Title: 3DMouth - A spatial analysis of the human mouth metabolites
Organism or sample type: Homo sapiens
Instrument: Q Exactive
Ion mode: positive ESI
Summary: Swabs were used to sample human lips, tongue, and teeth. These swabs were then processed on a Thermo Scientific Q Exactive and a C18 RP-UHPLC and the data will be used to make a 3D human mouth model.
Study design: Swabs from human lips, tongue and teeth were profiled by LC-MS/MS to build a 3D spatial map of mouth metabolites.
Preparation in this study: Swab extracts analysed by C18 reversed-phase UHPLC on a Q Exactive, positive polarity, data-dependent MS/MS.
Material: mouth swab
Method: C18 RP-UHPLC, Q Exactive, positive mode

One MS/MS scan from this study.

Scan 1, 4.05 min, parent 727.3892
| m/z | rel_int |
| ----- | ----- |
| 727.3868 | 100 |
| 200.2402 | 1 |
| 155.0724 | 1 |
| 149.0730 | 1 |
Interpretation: Ion formula probably C32H64KO15+. This ion alone may not settle the call.
